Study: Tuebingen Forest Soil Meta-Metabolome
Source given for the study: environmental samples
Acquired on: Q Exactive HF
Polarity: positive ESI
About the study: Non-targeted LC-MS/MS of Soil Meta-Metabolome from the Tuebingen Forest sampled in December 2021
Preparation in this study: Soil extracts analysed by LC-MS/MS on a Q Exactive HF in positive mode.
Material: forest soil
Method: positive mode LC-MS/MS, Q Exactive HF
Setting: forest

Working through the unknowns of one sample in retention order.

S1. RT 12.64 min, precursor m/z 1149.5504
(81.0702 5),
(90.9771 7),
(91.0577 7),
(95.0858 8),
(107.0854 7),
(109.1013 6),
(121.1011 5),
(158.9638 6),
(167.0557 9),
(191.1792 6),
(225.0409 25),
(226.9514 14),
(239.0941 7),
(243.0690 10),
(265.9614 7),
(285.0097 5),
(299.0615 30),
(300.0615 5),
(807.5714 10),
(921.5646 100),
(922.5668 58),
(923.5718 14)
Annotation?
Low-mass fragments fit 109.1013 C8H13+, 107.0854 C8H11+, 95.0858 C7H11+, 81.0702 C6H9+. No formula scored well. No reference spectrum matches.

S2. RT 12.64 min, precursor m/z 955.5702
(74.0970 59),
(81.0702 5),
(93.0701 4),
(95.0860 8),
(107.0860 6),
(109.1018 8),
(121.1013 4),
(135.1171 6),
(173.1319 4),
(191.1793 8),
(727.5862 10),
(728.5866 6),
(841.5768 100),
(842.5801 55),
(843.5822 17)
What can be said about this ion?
Low-mass fragments fit 107.0860 C8H11+, 95.0860 C7H11+, 81.0702 C6H9+. No formula scored well. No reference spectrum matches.

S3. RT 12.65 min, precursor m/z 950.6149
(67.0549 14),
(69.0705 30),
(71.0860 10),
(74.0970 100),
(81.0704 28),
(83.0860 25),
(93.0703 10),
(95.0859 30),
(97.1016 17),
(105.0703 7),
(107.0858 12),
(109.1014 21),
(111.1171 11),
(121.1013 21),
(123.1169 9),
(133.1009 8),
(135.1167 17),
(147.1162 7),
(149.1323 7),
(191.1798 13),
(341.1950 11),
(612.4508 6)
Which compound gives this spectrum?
Low-mass fragments fit 149.1323 C11H17+, 111.1171 C8H15+, 109.1014 C8H13+, 107.0858 C8H11+, 105.0703 C8H9+, 97.1016 C7H13+, 95.0859 C7H11+, 93.0703 C7H9+, 83.0860 C6H11+, 71.0860 C5H11+. No formula scored well. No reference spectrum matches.

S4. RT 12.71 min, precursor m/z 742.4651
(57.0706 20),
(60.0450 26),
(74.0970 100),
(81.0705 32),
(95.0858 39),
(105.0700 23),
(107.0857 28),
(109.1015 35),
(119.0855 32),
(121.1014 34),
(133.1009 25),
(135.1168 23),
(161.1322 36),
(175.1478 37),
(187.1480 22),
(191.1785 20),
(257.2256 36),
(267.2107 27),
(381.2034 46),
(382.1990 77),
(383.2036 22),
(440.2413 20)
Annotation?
Low-mass fragments fit 161.1322 C12H17+, 119.0855 C9H11+, 109.1015 C8H13+, 107.0857 C8H11+, 105.0700 C8H9+, 95.0858 C7H11+. No formula scored well. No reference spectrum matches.

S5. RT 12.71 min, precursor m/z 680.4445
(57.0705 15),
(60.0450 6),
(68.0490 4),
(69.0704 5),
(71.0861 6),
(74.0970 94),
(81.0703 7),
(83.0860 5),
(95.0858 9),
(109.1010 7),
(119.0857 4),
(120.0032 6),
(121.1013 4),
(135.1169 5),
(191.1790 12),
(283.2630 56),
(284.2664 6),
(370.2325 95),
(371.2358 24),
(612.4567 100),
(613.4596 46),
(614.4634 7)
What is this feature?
Low-mass fragments fit 109.1010 C8H13+, 95.0858 C7H11+, 83.0860 C6H11+, 81.0703 C6H9+. No formula scored well. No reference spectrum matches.

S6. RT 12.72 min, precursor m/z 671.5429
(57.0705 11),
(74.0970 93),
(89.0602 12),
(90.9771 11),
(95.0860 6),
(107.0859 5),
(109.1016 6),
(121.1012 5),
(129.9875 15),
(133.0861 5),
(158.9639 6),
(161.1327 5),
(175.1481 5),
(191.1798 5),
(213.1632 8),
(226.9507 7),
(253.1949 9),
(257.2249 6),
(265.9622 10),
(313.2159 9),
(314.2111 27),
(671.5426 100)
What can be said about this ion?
Low-mass fragments fit 161.1327 C12H17+, 109.1016 C8H13+, 95.0860 C7H11+, 89.0602 C4H9O2+. No formula scored well. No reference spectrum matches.

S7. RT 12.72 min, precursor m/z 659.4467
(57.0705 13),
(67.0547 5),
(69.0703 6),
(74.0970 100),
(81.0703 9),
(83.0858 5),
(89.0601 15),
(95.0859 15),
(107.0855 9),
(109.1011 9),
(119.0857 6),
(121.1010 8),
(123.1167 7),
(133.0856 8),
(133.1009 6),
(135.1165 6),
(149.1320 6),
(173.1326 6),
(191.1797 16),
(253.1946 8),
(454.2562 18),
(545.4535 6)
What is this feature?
Low-mass fragments fit 119.0857 C9H11+, 109.1011 C8H13+, 107.0855 C8H11+, 95.0859 C7H11+, 89.0601 C4H9O2+, 83.0858 C6H11+, 81.0703 C6H9+, 69.0703 C5H9+, 67.0547 C5H7+. Commonly read as 89.0601 (polyethylene glycol unit), though other structures fit. No formula scored well. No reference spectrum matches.

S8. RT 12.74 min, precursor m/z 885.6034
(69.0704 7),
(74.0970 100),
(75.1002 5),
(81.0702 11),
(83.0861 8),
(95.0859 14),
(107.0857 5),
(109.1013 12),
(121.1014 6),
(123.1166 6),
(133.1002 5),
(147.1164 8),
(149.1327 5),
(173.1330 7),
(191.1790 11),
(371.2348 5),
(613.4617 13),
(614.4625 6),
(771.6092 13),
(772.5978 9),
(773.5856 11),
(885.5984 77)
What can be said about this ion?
Low-mass fragments fit 149.1327 C11H17+, 109.1013 C8H13+, 107.0857 C8H11+, 95.0859 C7H11+, 81.0702 C6H9+. No formula scored well. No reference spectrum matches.

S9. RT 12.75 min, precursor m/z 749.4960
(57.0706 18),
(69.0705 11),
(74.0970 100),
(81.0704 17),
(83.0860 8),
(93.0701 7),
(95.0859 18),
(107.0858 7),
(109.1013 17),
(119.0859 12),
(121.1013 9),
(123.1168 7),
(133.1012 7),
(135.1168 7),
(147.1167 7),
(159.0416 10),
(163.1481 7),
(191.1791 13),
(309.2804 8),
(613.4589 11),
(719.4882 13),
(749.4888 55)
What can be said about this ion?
Low-mass fragments fit 163.1481 C12H19+, 119.0859 C9H11+, 109.1013 C8H13+, 107.0858 C8H11+, 95.0859 C7H11+, 93.0701 C7H9+, 83.0860 C6H11+. No formula scored well. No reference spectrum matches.

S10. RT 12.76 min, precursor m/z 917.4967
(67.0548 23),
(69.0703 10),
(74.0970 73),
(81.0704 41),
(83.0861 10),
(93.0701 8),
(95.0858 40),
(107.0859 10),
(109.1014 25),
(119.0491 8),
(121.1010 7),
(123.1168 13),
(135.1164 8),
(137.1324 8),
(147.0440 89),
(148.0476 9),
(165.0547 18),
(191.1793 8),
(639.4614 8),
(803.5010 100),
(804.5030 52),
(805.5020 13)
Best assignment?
Low-mass fragments fit 137.1324 C10H17+, 109.1014 C8H13+, 107.0859 C8H11+, 95.0858 C7H11+, 93.0701 C7H9+, 81.0704 C6H9+, 69.0703 C5H9+. No formula scored well. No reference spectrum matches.

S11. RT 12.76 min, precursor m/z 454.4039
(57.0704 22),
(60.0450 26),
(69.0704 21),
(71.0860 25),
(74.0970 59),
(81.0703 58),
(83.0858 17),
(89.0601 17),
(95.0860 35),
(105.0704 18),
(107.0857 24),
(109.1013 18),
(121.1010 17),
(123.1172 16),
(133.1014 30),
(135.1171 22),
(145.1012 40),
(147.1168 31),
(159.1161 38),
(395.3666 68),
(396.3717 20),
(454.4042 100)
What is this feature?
Low-mass fragments fit 109.1013 C8H13+, 107.0857 C8H11+, 95.0860 C7H11+, 89.0601 C4H9O2+, 83.0858 C6H11+, 81.0703 C6H9+, 71.0860 C5H11+, 69.0704 C5H9+, 57.0704 C4H9+. Commonly read as 89.0601 (polyethylene glycol unit), though other structures fit. No formula scored well. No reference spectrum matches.

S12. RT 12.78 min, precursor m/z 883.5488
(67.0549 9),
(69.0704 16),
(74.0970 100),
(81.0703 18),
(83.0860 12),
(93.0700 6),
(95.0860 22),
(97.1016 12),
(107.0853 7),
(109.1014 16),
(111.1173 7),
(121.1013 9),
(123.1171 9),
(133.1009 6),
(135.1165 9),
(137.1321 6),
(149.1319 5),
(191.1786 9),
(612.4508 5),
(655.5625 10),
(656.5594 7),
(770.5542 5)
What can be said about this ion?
Low-mass fragments fit 137.1321 C10H17+, 111.1173 C8H15+, 109.1014 C8H13+, 107.0853 C8H11+, 97.1016 C7H13+, 95.0860 C7H11+, 93.0700 C7H9+, 83.0860 C6H11+, 81.0703 C6H9+. No formula scored well. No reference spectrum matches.

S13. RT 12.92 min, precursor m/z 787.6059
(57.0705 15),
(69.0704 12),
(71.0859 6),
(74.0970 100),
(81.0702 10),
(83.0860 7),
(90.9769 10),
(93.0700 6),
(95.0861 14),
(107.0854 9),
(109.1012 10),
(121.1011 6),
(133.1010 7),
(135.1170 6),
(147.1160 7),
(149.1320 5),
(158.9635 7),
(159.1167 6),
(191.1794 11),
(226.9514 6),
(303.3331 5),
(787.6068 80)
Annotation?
Low-mass fragments fit 109.1012 C8H13+, 107.0854 C8H11+, 93.0700 C7H9+, 83.0860 C6H11+, 81.0702 C6H9+, 71.0859 C5H11+, 69.0704 C5H9+. No formula scored well. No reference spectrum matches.

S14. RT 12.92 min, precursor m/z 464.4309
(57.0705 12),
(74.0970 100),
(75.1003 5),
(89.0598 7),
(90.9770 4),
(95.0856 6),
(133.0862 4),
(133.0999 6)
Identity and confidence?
Low-mass fragments fit 95.0856 C7H11+, 89.0598 C4H9O2+. No formula scored well. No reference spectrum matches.

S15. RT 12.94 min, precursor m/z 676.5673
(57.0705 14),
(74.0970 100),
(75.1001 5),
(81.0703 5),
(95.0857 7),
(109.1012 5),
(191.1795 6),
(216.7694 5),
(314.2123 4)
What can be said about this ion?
Low-mass fragments fit 95.0857 C7H11+, 81.0703 C6H9+. No formula scored well. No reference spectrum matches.
